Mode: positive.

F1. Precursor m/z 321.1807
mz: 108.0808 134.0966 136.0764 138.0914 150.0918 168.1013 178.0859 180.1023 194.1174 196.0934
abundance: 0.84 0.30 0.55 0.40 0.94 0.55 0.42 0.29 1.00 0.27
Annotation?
C17H25N2O4+; most likely C17H24N2O4 as [M+H]+. No structure assigned. Estimated probability 0.87. RT 302 s.
Annotated peaks: m/z 108.0808 C7H10N+; m/z 134.0966 C9H12N+; m/z 136.0764 C8H10NO+; m/z 138.0914 C8H12NO+; m/z 150.0918 C9H12NO+; m/z 168.1013 C9H14NO2+; m/z 178.0859 C10H12NO2+; m/z 180.1023 C10H14NO2+; m/z 194.1174 C11H16NO2+

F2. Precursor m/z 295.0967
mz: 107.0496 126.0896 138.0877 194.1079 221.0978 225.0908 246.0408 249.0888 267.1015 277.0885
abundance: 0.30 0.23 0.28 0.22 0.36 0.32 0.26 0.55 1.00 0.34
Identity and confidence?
Best ion formula, uncertain: C18H15O4+. Much of the strong signal is not assigned to this ion. RT 274 s.

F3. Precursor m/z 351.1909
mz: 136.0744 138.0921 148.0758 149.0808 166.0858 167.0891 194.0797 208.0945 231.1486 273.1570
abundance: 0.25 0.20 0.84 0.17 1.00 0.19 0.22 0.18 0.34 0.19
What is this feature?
C18H27N2O5+; most likely C18H26N2O5 as [M+H]+. No structure assigned. This scan alone may not settle the call. Estimated probability 0.73. RT 286 s.
Annotated peaks: m/z 138.0921 C8H12NO+; m/z 148.0758 C9H10NO+; m/z 166.0858 C9H12NO2+; m/z 231.1486 C14H19N2O+

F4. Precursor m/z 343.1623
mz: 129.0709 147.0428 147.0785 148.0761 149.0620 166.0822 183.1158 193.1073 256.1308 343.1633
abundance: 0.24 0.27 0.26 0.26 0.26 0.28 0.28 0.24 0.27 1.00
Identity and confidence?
C17H24N2NaO4+; most likely C17H24N2O4 as [M+Na]+. No structure assigned. This ion alone may not settle the call. Estimated probability 0.79. RT 299 s.
Annotated peaks: m/z 129.0709 C10H9+; m/z 147.0428 C7H8NaO2+; m/z 147.0785 C8H12NaO+; m/z 148.0761 C9H10NO+; m/z 256.1308 C14H19NNaO2+ loss of C3H5NO2; m/z 343.1633 C17H24N2NaO4+ (precursor)

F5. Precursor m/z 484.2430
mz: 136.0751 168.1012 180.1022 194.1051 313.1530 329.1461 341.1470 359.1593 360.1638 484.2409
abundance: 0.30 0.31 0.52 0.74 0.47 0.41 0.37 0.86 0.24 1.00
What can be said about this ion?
Best ion formula, uncertain: C26H34N3O6+. Estimated probability 0.67. RT 263 s.
Annotated peaks: m/z 136.0751 C8H10NO+; m/z 168.1012 C9H14NO2+; m/z 180.1022 C10H14NO2+; m/z 194.1051 C10H14N2O2+•; m/z 313.1530 C18H21N2O3+; m/z 359.1593 C19H23N2O5+; m/z 484.2409 C26H34N3O6+ (precursor)

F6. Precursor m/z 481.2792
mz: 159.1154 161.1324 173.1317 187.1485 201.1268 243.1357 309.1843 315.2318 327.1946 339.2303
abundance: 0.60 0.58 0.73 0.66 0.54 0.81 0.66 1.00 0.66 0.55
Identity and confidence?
Best ion formula, uncertain: C26H41O8+. Estimated probability 0.76. RT 310 s.
Annotated peaks: m/z 161.1324 C12H17+; m/z 173.1317 C13H17+; m/z 187.1485 C14H19+; m/z 201.1268 C14H17O+; m/z 315.2318 C21H31O2+; m/z 339.2303 C23H31O2+

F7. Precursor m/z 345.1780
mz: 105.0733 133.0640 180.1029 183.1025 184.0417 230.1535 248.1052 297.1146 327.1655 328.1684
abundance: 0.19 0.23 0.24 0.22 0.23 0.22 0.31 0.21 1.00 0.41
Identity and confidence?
No annotation. RT 279 s.

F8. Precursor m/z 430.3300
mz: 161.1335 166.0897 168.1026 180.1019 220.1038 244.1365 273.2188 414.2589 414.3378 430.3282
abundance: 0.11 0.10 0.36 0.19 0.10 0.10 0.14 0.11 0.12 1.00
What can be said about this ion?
Best ion formula, uncertain: C27H44NO3+. RT 320 s.

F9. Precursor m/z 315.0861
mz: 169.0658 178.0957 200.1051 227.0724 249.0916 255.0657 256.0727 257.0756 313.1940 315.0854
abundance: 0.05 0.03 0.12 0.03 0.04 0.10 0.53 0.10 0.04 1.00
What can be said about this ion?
C17H15O6+; most likely C17H14O6 as [M+H]+. No structure assigned. Estimated probability 0.83. RT 267 s.
Ranked candidates for C17H14O6 [M+H]+: COc1ccc2c(c1)c(=O)oc1c(C)c(OCC(=O)O)ccc12 48%; other 52%
Annotated peaks: m/z 169.0658 C12H9O+; m/z 255.0657 C15H11O4+ loss of C2H4O2; m/z 256.0727 C15H12O4+•; m/z 315.0854 C17H15O6+ (precursor)

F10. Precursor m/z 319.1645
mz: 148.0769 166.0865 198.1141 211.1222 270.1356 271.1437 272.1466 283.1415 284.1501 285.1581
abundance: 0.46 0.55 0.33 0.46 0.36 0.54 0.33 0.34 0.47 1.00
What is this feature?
C17H23N2O4+; most likely C17H22N2O4 as [M+H]+. No structure assigned. This scan alone may not settle the call. Estimated probability 0.76. RT 285 s.
Annotated peaks: m/z 148.0769 C9H10NO+; m/z 166.0865 C9H12NO2+; m/z 198.1141 C13H14N2+•; m/z 211.1222 C14H15N2+; m/z 270.1356 C16H18N2O2+•; m/z 271.1437 C16H19N2O2+ loss of CH4O2; m/z 284.1501 C17H20N2O2+•

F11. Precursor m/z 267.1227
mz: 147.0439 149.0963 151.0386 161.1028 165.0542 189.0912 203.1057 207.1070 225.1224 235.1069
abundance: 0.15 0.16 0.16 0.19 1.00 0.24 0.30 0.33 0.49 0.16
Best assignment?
Not annotated. RT 288 s.

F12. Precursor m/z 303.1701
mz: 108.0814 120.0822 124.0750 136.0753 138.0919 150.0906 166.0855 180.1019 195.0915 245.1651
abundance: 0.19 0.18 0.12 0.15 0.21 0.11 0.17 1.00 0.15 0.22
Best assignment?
C17H23N2O3+; most likely C17H22N2O3 as [M+H]+. No structure assigned. This scan alone may not settle the call. Estimated probability 0.74. RT 295 s.
Annotated peaks: m/z 108.0814 C7H10N+; m/z 124.0750 C7H10NO+; m/z 136.0753 C8H10NO+; m/z 138.0919 C8H12NO+; m/z 150.0906 C9H12NO+; m/z 166.0855 C9H12NO2+; m/z 180.1019 C10H14NO2+; m/z 245.1651 C15H21N2O+ loss of C2H2O2

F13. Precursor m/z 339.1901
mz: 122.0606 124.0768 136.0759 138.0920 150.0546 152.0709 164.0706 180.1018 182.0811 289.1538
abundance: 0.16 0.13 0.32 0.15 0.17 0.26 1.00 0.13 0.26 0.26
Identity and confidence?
Best ion formula, uncertain: C17H27N2O5+. This ion alone may not settle the call. Estimated probability 0.66. RT 262 s.
Annotated peaks: m/z 122.0606 C7H8NO+; m/z 124.0768 C7H10NO+; m/z 136.0759 C8H10NO+; m/z 138.0920 C8H12NO+; m/z 150.0546 C8H8NO2+; m/z 152.0709 C8H10NO2+; m/z 164.0706 C9H10NO2+; m/z 180.1018 C10H14NO2+; m/z 182.0811 C9H12NO3+; m/z 289.1538 C16H21N2O3+ loss of CH6O2

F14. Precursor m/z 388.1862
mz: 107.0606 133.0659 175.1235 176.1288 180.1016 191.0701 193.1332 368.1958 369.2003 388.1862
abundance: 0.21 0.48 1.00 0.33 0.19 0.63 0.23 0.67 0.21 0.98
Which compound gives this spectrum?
Best ion formula, uncertain: C20H26N3O5+. Estimated probability 0.86. RT 269 s.
Annotated peaks: m/z 107.0606 C6H7N2+; m/z 133.0659 C9H9O+; m/z 175.1235 C11H15N2+; m/z 180.1016 C10H14NO2+; m/z 191.0701 C11H11O3+; m/z 193.1332 C11H17N2O+; m/z 388.1862 C20H26N3O5+ (precursor)

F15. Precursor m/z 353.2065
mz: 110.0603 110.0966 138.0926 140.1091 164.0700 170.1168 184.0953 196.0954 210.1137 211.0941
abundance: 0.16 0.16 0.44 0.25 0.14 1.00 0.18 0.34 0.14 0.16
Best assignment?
Best ion formula, uncertain: C18H29N2O5+. This scan alone may not settle the call. Estimated probability 0.83. RT 266 s.
Ranked candidates for C18H25NO5 [M+NH4]+: Senecionine, CC=C1CC(C)C(C)(O)C(=O)OCC2=CCN3CCC(OC1=O)C23 6%; Senecivernine, C=C1C(=O)OC2CCN3CC=C(COC(=O)C(C)(O)C(C)C1C)C23 3%; retroisosenine, CC1CC2(C)CC(=O)OC3CCN4CC=C(COC(=O)C1(C)O2)C34 3%; other 88%
Annotated peaks: m/z 110.0603 C6H8NO+; m/z 110.0966 C7H12N+; m/z 138.0926 C8H12NO+; m/z 164.0700 C9H10NO2+; m/z 170.1168 C9H16NO2+; m/z 196.0954 C10H14NO3+; m/z 210.1137 C11H16NO3+

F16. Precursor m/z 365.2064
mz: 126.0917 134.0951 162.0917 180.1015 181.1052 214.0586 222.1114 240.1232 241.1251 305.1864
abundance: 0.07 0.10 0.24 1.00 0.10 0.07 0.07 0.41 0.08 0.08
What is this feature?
Best ion formula, uncertain: C19H29N2O5+. This scan alone may not settle the call. Estimated probability 0.78. RT 316 s.
Annotated peaks: m/z 126.0917 C7H12NO+; m/z 162.0917 C10H12NO+; m/z 180.1015 C10H14NO2+; m/z 222.1114 C12H16NO3+; m/z 240.1232 C12H18NO4+; m/z 305.1864 C17H25N2O3+ loss of C2H4O2

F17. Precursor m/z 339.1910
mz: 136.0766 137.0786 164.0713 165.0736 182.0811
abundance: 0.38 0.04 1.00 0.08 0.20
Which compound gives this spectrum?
Best ion formula, uncertain: C17H27N2O5+. This ion alone may not settle the call. Estimated probability 0.61. RT 263 s.
Annotated peaks: m/z 136.0766 C8H10NO+; m/z 164.0713 C9H10NO2+; m/z 182.0811 C9H12NO3+

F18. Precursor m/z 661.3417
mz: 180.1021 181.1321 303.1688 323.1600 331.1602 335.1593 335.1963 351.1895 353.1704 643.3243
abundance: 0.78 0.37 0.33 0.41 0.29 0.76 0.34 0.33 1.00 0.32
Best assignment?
Unknown. RT 318 s.

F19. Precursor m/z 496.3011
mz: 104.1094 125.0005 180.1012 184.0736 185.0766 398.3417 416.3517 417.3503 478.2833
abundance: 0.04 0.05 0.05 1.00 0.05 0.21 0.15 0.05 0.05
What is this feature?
C23H47NO8P+; most likely C23H46NO8P as [M+H]+. No structure assigned. This scan alone may not settle the call. Estimated probability 0.85. RT 313 s.
Annotated peaks: m/z 125.0005 C2H6O4P+; m/z 180.1012 C10H14NO2+; m/z 184.0736 C5H15NO4P+

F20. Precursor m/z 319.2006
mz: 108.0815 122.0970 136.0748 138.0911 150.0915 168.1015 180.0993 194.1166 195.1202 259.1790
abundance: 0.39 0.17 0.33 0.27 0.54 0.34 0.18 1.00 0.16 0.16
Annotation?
Precursor loses C2H4O2 to 259.1790. Tentative formulas, best first: C18H27N2O3+, score 0.55. If right, neutral C18H26N2O3, [M+H]+. Assuming C18H27N2O3+: assigned ions: 259.1790 C16H23N2O+, 194.1166 C11H16NO2+, 168.1015 C9H14NO2+, 150.0915 C9H12NO+, 138.0911 C8H12NO+, 136.0748 C8H10NO+, 122.0970 C8H12N+, 108.0815 C7H10N+. RT 306 s.

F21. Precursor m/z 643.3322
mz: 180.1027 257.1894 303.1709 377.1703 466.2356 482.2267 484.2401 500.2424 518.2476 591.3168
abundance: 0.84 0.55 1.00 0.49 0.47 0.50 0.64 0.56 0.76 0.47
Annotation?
Best ion formula, uncertain: C28H47N6O11+. The call may need more than this one scan. Estimated probability 0.70. RT 320 s.
Annotated peaks: m/z 180.1027 C10H14NO2+; m/z 257.1894 C18H25O+; m/z 303.1709 C17H23N2O3+; m/z 377.1703 C19H25N2O6+; m/z 466.2356 C26H32N3O5+; m/z 484.2401 C21H34N5O8+; m/z 500.2424 C26H34N3O7+

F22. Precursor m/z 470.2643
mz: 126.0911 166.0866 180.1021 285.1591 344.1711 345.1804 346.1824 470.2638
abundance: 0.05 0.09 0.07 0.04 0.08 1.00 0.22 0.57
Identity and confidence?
Tentative formulas, best first: C26H36N3O5+, score 0.14. RT 296 s.

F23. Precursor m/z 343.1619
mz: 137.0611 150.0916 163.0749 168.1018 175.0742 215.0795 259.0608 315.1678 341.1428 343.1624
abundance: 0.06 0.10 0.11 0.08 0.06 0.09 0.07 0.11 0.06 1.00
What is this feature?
C17H24N2NaO4+; most likely C17H24N2O4 as [M+Na]+. No structure assigned. This ion alone may not settle the call. Estimated probability 0.84. RT 293 s.
Annotated peaks: m/z 150.0916 C9H12NO+; m/z 163.0749 C10H11O2+; m/z 168.1018 C9H14NO2+; m/z 215.0795 C10H12N2NaO2+; m/z 315.1678 C16H24N2NaO3+ loss of CO; m/z 343.1624 C17H24N2NaO4+ (precursor)

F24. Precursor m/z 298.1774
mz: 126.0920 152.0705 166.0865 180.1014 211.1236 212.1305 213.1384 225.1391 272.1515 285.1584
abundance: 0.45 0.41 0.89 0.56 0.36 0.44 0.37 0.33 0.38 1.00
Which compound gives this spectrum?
By mass alone: 126.0920 C7H12NO+. RT 310 s.

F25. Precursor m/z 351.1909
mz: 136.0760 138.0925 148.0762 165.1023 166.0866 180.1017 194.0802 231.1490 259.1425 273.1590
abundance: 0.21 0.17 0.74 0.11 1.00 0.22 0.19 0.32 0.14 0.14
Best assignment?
Best ion formula, uncertain: C18H27N2O5+. Estimated probability 0.64. RT 288 s.
Annotated peaks: m/z 136.0760 C8H10NO+; m/z 138.0925 C8H12NO+; m/z 148.0762 C9H10NO+; m/z 165.1023 C9H13N2O+; m/z 166.0866 C9H12NO2+; m/z 180.1017 C10H14NO2+; m/z 194.0802 C10H12NO3+; m/z 231.1490 C14H19N2O+; m/z 259.1425 C15H19N2O2+ loss of C3H8O3; m/z 273.1590 C16H21N2O2+ loss of C2H6O3

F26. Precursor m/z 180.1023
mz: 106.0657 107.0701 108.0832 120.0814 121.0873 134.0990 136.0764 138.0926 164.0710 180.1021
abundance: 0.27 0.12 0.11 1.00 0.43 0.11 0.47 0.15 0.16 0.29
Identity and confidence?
C10H14NO2+; most likely C10H13NO2 as [M+H]+. No structure assigned. Estimated probability 0.90. RT 271 s.
Annotated peaks: m/z 106.0657 C7H8N+ loss of C3H6O2; m/z 120.0814 C8H10N+ loss of C2H4O2; m/z 136.0764 C8H10NO+ loss of C2H4O; m/z 164.0710 C9H10NO2+ loss of CH4; m/z 180.1021 C10H14NO2+ (precursor)

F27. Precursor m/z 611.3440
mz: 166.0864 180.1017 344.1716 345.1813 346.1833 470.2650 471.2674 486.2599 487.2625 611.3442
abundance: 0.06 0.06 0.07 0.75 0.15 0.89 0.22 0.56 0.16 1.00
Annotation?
Best ion formula, uncertain: C33H47N4O7+. Estimated probability 0.64. RT 278 s.
Annotated peaks: m/z 166.0864 C9H12NO2+; m/z 180.1017 C10H14NO2+; m/z 344.1716 C16H26NO7+; m/z 345.1813 C19H25N2O4+; m/z 470.2650 C26H36N3O5+; m/z 486.2599 C26H36N3O6+; m/z 611.3442 C33H47N4O7+ (precursor)

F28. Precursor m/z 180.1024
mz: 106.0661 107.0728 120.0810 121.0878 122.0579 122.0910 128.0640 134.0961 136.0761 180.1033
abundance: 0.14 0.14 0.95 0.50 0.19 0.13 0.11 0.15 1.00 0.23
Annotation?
C10H14NO2+; most likely C10H13NO2 as [M+H]+. No structure assigned. Estimated probability 0.86. RT 274 s.
Annotated peaks: m/z 106.0661 C7H8N+ loss of C3H6O2; m/z 107.0728 C7H9N+•; m/z 120.0810 C8H10N+ loss of C2H4O2; m/z 121.0878 C8H11N+•; m/z 134.0961 C9H12N+ loss of CH2O2; m/z 136.0761 C8H10NO+ loss of C2H4O; m/z 180.1033 C10H14NO2+ (precursor)

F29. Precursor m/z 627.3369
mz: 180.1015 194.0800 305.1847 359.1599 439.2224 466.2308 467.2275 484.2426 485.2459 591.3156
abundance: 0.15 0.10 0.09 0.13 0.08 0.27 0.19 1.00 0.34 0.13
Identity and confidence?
C33H47N4O8+; most likely C33H46N4O8 as [M+H]+. No structure assigned. Class: Tetrapyrroles and derivatives. Estimated probability 0.84. RT 285 s.
Annotated peaks: m/z 180.1015 C10H14NO2+; m/z 305.1847 C17H25N2O3+; m/z 359.1599 C19H23N2O5+; m/z 439.2224 C25H31N2O5+; m/z 467.2275 C25H31N4O5+; m/z 484.2426 C26H34N3O6+; m/z 591.3156 C33H43N4O6+ loss of 2 H2O

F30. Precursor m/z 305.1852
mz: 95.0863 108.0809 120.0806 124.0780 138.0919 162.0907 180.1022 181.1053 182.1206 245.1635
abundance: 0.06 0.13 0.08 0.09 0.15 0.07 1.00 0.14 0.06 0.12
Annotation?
Best ion formula, uncertain: C17H25N2O3+. Estimated probability 0.59. RT 304 s.
Annotated peaks: m/z 95.0863 C7H11+; m/z 108.0809 C7H10N+; m/z 120.0806 C8H10N+; m/z 138.0919 C8H12NO+; m/z 162.0907 C10H12NO+; m/z 180.1022 C10H14NO2+; m/z 245.1635 C15H21N2O+ loss of C2H4O2

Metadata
Sample origin: Homo sapiens
Acquired on: maXis
Material: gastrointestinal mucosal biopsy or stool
Method: aqueous extract, maXis
Study: Human dataset
Accession: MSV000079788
